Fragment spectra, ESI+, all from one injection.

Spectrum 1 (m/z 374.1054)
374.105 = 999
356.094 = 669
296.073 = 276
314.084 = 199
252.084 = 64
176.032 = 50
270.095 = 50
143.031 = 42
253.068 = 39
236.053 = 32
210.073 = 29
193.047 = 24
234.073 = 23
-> C13H21NNaO10+; most likely C13H21NO10 as [M+Na]+. No structure assigned. Elutes at 33.2 min.

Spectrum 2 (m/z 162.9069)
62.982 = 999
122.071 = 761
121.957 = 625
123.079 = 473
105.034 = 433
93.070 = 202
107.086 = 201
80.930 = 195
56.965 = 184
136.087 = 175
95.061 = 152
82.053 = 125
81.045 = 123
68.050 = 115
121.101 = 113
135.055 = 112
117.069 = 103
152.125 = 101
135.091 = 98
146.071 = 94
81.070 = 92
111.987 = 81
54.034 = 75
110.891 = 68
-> Unassigned. Elutes at 33.2 min.

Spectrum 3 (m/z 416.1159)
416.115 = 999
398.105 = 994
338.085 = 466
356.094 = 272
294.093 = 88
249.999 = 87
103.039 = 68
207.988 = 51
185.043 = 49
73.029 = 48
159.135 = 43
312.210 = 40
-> C15H23NNaO11+; most likely C15H23NO11 as [M+Na]+. No structure assigned. Confidence 0.74. Elutes at 33.2 min.
Peak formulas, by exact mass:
416.115 = C15H23NNaO11+ (precursor)
398.105 = C15H21NNaO10+ (H2O lost)
338.085 = C13H17NNaO8+ (C2H6O3 lost)
185.043 = C6H10NaO5+
103.039 = C4H7O3+
73.029 = C3H5O2+
Possible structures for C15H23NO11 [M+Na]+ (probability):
0.13 CC(=O)NC1C(O)CC(O)(C(=O)O)OC1C(OC(C)=O)C(O)COC(C)=O
0.08 CC(=O)NC1C(O)CC(O)(C(=O)O)OC1C(O)C(COC(C)=O)OC(C)=O
0.04 CC(=O)NC(C(O)CC(=O)C(=O)O)C(O)C(OC(C)=O)C(O)COC(C)=O
0.03 CC(=O)NC1C(OC(C)=O)CC(O)(C(=O)O)OC1C(O)C(O)COC(C)=O (in silico)
0.72 none of these

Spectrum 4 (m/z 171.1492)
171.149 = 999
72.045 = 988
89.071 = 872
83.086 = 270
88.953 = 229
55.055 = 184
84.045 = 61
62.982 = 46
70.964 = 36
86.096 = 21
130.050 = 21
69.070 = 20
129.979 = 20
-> [M+H]+ of C9H18N2O; best candidate, uncertain: 3-Cyclohexyl-1,1-dimethylurea, CN(C)C(=O)NC1CCCCC1. Confidence 0.56. Elutes at 33.2 min.
Peak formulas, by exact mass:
171.149 = C9H19N2O+ (precursor)
89.071 = C3H9N2O+ (C6H10 lost)
84.045 = C4H6NO+ (C5H13N lost)
83.086 = C6H11+ (C3H8N2O lost)
72.045 = C3H6NO+ (C6H13N lost)
55.055 = C4H7+
Possible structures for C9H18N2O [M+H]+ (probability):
0.56 3-Cyclohexyl-1,1-dimethylurea, CN(C)C(=O)NC1CCCCC1
0.44 none of these

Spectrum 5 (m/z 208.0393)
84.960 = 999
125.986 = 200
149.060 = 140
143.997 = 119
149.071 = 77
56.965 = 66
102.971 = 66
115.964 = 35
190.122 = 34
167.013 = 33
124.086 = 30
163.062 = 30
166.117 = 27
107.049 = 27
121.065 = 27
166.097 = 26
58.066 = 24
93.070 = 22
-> Reads as inorganic or metal-containing ion. Confidence 0.80. Elutes at 33.2 min.

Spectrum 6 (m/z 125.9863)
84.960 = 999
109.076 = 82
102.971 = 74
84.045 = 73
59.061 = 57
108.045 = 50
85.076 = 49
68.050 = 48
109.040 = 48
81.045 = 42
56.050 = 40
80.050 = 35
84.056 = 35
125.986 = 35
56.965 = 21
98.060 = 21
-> Likely calcium adduct ion: CaC3H4NO2+. Confidence 0.65. Elutes at 33.3 min.

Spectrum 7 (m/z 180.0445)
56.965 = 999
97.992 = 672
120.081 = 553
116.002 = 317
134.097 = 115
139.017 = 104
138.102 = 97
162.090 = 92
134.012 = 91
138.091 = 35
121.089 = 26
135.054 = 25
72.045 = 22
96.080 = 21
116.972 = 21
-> Likely calcium adduct ion: CaC6H10N3O+. Confidence 0.77. Elutes at 33.3 min.

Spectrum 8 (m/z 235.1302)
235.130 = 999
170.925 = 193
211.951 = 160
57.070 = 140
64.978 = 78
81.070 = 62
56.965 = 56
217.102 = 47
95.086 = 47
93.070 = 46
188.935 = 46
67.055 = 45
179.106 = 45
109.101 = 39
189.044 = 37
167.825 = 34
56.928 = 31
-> Tentative composition C12H20NaO3+. This spectrum alone may not be enough to confirm it. Elutes at 33.3 min.

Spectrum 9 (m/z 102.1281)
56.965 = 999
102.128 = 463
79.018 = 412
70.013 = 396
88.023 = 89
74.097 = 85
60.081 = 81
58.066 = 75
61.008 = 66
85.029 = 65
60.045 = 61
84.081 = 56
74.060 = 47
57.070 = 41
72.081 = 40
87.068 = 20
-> Unknown. Elutes at 33.3 min.

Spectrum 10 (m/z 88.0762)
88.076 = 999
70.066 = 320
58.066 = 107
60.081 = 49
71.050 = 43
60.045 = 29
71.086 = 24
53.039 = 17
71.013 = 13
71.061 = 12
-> C4H10NO+; most likely C4H9NO as [M+H]+. No structure assigned. Confidence 0.82. Elutes at 33.3 min.
Peak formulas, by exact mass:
88.076 = C4H10NO+ (precursor)
71.050 = C4H7O+ (NH3 lost)
70.066 = C4H8N+ (H2O lost)
60.081 = C3H10N+ (CO lost)
60.045 = C2H6NO+ (C2H4 lost)
58.066 = C3H8N+ (CH2O lost)
53.039 = C4H5+ (H2O + NH3 lost)
Possible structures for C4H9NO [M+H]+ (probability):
0.07 2-methylazetidin-2-ol, CC1(O)CCN1
0.05 3-aminobut-3-en-2-ol, C=C(N)C(C)O
0.03 1-imino-2-methylpropan-2-ol, CC(C)(O)C=N
0.85 none of these

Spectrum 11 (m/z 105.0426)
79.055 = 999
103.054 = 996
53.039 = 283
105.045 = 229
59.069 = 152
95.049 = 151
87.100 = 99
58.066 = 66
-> No annotation. Elutes at 33.3 min.

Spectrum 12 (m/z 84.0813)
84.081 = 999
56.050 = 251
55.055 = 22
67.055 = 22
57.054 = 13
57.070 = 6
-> Precursor loses C2H4 to 56.050. Low-mass fragments fit 67.055 C5H7+. Elutes at 33.3 min.

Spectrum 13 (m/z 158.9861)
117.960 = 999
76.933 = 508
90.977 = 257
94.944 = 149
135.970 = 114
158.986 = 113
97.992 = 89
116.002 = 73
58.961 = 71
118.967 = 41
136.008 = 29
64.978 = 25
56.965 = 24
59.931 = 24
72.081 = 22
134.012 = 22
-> Reads as inorganic or metal-containing ion. This scan alone may not settle the call. Confidence 0.78. Elutes at 33.3 min.

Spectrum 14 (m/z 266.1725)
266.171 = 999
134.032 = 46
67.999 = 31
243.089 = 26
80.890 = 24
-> The ion is C13H25NNaO3+. Another ion of the same compound would help confirm this. Elutes at 33.3 min.

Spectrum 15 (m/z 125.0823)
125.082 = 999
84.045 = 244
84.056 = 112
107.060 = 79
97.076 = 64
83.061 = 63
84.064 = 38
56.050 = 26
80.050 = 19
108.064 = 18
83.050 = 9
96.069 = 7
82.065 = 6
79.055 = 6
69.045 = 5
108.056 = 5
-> Low-mass fragments fit 97.076 C5H9N2+, 84.056 C3H6N3+, 84.045 C4H6NO+, 83.061 C4H7N2+, 80.050 C5H6N+. Elutes at 33.3 min.

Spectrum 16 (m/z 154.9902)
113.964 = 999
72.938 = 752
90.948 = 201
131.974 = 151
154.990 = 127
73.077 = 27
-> Reads as inorganic or metal-containing ion. Confidence 0.80. Elutes at 33.4 min.

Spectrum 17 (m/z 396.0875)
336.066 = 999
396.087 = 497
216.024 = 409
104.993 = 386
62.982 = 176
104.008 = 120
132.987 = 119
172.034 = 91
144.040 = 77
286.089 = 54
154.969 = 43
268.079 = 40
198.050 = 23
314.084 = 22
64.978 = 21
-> Precursor loses C2H4O2 to 336.066, C6H12O6 to 216.024. Elutes at 33.4 min.

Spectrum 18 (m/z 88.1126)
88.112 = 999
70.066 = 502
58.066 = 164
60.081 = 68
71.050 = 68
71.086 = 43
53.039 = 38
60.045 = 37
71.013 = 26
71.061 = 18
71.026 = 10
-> C5H14N+; most likely C5H13N as [M+H]+. No structure assigned. Elutes at 33.4 min.

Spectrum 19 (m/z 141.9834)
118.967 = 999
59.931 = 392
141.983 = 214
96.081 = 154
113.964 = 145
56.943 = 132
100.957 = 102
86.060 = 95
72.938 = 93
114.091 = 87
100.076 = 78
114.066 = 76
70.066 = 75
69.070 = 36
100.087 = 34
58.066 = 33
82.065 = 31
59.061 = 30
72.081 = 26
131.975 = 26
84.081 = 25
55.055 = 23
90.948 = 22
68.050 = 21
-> No confident match or formula. Elutes at 33.4 min.

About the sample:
Mass spectrometer: Q Exactive Plus
Method: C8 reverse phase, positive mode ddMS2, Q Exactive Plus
Run type: blank
Study: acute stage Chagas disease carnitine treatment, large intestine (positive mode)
Keywords: Chagas disease, Trypanosoma cruzi, carnitine, acute stage, benznidazole
MassIVE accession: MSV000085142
